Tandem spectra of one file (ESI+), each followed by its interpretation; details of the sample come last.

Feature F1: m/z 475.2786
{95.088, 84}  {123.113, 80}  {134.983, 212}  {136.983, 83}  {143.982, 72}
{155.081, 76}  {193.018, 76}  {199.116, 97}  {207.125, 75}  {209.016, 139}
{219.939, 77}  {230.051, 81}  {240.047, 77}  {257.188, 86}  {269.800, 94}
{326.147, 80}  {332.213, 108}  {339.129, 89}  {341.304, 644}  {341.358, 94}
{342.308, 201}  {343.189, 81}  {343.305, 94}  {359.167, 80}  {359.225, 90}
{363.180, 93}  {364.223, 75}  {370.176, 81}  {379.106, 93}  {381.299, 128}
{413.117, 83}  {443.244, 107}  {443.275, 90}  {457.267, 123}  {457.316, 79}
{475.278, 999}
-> Peaks explained: 381.299 C21H42NaO4+, 341.304 C21H41O3+, 134.983 CH5NaO4P+. C22H45NaO7P+; most likely C22H45O7P as [M+Na]+. No structure assigned. Elutes at 467 s.

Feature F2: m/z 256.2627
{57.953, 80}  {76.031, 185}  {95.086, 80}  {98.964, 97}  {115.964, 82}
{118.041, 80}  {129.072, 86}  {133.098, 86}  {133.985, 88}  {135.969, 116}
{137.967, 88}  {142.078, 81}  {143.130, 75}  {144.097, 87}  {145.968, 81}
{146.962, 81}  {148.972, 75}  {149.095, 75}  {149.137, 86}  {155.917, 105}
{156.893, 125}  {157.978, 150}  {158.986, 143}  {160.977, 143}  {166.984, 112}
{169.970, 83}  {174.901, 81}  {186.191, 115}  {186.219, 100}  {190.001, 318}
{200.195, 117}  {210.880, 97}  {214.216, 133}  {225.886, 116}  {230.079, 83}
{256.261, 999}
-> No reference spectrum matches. No confident formula. Precursor loses C3H6 to 214.216. Elutes at 477 s.

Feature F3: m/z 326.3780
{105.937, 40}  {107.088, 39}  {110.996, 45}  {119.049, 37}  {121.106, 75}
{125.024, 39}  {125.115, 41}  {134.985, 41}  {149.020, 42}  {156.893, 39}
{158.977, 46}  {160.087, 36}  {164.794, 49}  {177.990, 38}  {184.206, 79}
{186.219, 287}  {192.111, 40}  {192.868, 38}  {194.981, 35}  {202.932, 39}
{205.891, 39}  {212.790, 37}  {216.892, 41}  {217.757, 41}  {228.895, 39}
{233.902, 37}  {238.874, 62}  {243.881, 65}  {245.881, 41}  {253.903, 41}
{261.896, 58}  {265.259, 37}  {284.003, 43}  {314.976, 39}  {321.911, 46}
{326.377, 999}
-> Best ion formula, uncertain: C22H48N+. Elutes at 480 s.

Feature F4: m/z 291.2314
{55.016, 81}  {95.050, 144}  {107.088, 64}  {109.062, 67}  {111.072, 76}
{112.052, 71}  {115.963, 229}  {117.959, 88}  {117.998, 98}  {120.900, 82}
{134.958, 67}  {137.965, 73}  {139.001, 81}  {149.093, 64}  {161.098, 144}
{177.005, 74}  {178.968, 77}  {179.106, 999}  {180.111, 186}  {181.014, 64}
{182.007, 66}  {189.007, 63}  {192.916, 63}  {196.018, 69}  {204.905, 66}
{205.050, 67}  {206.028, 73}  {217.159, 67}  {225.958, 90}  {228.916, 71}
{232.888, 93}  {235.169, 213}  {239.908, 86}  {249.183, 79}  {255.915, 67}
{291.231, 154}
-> Main product ions: 235.169 C15H23O2+, 217.159 C15H21O+, 179.106 C11H15O2+, 95.050 C6H7O+. C19H31O2+; most likely C19H30O2 as [M+H]+. No structure assigned. Elutes at 483 s.
Structure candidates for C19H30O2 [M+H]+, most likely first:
  4-Androstenediol, CC12CCC(O)C=C1CCC1C2CCC2(C)C(O)CCC12 (7%)
  octyl 4-tert-butylbenzoate, CCCCCCCCOC(=O)c1ccc(C(C)(C)C)cc1 (5%)
  3-(3,5-ditert-butyl-4-hydroxyphenyl)-2,2-dimethylpropanal, CC(C)(C=O)Cc1cc(C(C)(C)C)c(O)c(C(C)(C)C)c1 (5%)
  none of these (83%)

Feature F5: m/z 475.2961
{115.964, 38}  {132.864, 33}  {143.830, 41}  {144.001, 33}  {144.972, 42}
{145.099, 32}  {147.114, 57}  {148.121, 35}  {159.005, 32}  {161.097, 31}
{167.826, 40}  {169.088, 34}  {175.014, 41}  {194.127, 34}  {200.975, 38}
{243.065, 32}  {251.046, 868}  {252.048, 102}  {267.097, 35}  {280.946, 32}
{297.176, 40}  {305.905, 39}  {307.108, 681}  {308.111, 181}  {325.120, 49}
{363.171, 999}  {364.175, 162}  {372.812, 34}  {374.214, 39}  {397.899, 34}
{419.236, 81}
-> Fragments: 419.236 C24H36O4P+, 363.171 C20H28O4P+, 251.046 C12H12O4P+. C28H44O4P+; most likely C28H43O4P as [M+H]+. No structure assigned. Class: Organic phosphoric acids and derivatives. Elutes at 500 s.
Structure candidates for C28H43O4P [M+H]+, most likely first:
  bis(2,4-ditert-butylphenyl) hydrogen phosphate, CC(C)(C)c1ccc(OP(=O)(O)Oc2ccc(C(C)(C)C)cc2C(C)(C)C)c(C(C)(C)C)c1 (30%)
  bis(2,6-ditert-butylphenyl) hydrogen phosphate, CC(C)(C)c1cccc(C(C)(C)C)c1OP(=O)(O)Oc1c(C(C)(C)C)cccc1C(C)(C)C (7%)
  CC(C)(C)CC(C)(C)c1ccc(OP(=O)(O)Oc2ccc(C(C)(C)CC(C)(C)C)cc2)cc1 (4%)
  bis(3,5-ditert-butylphenyl) hydrogen phosphate, CC(C)(C)c1cc(OP(=O)(O)Oc2cc(C(C)(C)C)cc(C(C)(C)C)c2)cc(C(C)(C)C)c1 (3%)
  none of these (56%)

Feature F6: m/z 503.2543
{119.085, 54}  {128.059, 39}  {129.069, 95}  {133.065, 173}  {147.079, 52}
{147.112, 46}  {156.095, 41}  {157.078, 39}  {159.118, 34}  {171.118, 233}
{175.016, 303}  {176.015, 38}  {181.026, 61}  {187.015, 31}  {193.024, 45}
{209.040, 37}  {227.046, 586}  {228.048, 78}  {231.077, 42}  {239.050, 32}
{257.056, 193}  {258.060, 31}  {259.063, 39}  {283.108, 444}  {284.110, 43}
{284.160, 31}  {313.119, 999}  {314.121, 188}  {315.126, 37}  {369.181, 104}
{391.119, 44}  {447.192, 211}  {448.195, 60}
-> Best ion formula, uncertain: C28H40O6P+. Elutes at 522 s.

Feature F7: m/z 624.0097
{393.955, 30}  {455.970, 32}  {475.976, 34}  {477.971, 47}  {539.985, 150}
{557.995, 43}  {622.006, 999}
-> Reads as inorganic or metal-containing ion. Elutes at 619 s.

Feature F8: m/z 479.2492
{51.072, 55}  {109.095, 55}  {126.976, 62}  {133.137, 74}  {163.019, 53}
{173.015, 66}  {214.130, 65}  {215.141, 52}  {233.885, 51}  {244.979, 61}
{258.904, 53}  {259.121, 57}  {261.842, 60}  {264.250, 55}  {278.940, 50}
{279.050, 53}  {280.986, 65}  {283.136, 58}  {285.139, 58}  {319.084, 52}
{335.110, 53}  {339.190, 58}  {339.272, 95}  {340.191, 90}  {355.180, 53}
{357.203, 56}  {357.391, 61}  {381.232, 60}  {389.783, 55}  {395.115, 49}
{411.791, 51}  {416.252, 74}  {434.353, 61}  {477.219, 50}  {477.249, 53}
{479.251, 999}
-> Best ion formula, uncertain: C26H36N2NaO5+. Another ion of the same compound would help confirm this. Elutes at 620 s.

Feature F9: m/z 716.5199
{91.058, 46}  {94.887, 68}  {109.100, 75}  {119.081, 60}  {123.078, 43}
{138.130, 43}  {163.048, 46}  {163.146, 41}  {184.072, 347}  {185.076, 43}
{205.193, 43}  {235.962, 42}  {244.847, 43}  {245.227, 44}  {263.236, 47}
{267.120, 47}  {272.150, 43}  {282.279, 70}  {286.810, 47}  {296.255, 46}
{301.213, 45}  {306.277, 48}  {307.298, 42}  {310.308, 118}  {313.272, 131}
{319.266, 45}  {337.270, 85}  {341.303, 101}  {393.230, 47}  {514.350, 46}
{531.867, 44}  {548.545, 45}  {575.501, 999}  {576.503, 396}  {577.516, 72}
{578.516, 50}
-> Ion formula C39H75NO8P+; adduct and structure open. This scan alone may not settle the call. Elutes at 716 s.

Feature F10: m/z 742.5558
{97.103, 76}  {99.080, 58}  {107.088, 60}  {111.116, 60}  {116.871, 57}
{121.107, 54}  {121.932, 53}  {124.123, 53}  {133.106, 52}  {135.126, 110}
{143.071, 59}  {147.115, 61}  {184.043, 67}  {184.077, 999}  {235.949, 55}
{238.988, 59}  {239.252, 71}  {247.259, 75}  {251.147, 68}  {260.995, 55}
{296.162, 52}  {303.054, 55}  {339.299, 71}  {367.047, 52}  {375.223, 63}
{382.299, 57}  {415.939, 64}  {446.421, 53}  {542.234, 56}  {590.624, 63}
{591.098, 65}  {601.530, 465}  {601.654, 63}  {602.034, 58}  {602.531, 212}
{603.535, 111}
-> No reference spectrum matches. No confident formula. Small ions: 143.071 C7H11O3+, 111.116 C8H15+. Elutes at 728 s.

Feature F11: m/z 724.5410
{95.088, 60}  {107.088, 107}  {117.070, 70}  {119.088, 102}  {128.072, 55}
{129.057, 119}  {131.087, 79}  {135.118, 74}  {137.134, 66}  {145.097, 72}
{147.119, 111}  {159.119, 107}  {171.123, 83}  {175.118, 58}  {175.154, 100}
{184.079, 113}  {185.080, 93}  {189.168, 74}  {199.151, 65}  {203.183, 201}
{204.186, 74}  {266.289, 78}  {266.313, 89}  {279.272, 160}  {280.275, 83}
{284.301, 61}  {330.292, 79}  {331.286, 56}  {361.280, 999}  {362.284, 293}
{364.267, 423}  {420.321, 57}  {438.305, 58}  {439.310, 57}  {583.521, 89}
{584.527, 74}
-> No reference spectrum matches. No confident formula. Small ions: 145.097 C6H13N2O2+, 137.134 C10H17+, 131.087 C10H11+, 117.070 C9H9+. Elutes at 732 s.

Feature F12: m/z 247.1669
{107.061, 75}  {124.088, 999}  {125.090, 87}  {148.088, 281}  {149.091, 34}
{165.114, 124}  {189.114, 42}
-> Main product ions: 189.114 C10H13N4+, 165.114 C8H13N4+, 148.088 C8H10N3+, 124.088 C6H10N3+, 107.061 C6H7N2+. Best ion formula, uncertain: C12H19N6+. Elutes at 975 s.

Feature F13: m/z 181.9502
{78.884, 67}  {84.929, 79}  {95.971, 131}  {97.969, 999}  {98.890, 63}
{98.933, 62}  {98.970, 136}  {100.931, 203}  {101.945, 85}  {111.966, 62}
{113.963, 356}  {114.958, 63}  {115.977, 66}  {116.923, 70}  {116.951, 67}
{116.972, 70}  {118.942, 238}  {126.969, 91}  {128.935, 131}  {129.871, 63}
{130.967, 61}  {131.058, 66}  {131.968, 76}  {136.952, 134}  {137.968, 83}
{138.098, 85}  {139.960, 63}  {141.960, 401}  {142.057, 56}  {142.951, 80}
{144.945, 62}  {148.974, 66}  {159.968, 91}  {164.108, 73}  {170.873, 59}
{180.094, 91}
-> Reads as inorganic or metal-containing ion. Elutes at 992 s.

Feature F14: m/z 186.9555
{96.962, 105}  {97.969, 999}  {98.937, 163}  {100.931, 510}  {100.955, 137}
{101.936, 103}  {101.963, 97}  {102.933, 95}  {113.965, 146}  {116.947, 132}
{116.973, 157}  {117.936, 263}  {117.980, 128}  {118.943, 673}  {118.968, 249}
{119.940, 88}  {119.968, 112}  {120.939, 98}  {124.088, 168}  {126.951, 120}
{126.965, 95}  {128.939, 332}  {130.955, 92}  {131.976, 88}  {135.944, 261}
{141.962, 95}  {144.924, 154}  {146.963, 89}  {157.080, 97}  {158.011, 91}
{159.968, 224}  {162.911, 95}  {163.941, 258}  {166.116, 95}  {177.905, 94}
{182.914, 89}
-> Reads as inorganic or metal-containing ion. This scan alone may not settle the call. Elutes at 996 s.

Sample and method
Species: Homo sapiens
MS platform: maXis
Preparation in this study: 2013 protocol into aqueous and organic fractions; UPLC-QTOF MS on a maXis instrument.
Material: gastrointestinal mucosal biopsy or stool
Method: organic extract, maXis
Study: Human dataset
Keywords: Human, Gastrointestinal tract
MassIVE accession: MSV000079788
